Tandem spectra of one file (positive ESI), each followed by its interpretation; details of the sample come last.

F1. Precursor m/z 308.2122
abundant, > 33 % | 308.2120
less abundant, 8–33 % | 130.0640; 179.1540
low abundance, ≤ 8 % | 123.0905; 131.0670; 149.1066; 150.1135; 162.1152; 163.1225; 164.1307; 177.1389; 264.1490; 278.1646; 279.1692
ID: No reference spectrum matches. Ranked ion formulas (unconfirmed): C20H26N3+ (90% of fragment height). tR 419 s.

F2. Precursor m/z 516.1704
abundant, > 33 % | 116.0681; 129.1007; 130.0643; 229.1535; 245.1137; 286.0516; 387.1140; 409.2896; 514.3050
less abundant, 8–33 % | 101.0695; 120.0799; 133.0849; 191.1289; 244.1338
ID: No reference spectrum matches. No confident formula. Fragments with one fitting formula: 130.0643 C9H8N+, 116.0681 C5H10NO2+, 101.0695 C4H9N2O+. Commonly read as 130.0643 (indole methylene), though other structures fit. tR 420 s.

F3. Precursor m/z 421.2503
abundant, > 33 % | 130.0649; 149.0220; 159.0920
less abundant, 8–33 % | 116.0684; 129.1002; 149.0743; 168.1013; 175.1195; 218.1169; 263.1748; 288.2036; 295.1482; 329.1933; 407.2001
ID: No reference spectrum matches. Ranked ion formulas (unconfirmed): C23H37N2O3S+ (89% of fragment height). Fragments with one fitting formula: 116.0684 C5H10NO2+. tR 433 s.

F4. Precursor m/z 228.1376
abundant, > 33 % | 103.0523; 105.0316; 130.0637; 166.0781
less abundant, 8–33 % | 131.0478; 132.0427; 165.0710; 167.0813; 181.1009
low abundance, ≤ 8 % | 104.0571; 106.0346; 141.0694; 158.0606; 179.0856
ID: Ion C15H18NO+, likely [M+H]+ of C15H17NO; structure open. Class: Benzene and substituted derivatives. (p = 0.87). tR 463 s.
Annotated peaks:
- 181.1009 C14H13+
- 179.0856 C14H11+
- 141.0694 C11H9+
- 132.0427 C8H6NO+
- 131.0478 C9H7O+
- 130.0637 C9H8N+
- 105.0316 C7H5O+
- 103.0523 C8H7+

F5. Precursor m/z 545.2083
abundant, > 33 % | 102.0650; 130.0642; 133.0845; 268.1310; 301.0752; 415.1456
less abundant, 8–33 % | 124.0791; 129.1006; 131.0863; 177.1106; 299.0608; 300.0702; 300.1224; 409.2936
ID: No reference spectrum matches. No confident formula. tR 464 s.

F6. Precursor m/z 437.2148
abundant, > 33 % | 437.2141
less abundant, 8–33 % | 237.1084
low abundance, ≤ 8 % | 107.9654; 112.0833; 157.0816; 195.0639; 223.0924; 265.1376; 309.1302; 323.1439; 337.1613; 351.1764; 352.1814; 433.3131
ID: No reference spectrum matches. Ranked ion formulas (unconfirmed): C24H29N4O4+ (85% of fragment height). tR 632 s.

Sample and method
Organism: Xenorhabdus
Instrument: impact
Preparation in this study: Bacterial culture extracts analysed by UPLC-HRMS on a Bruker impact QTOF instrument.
Project: Xenorhabdus Photorhabdus GoetheUni
Keywords: Xenorhabdus, Photorhabus
Accession: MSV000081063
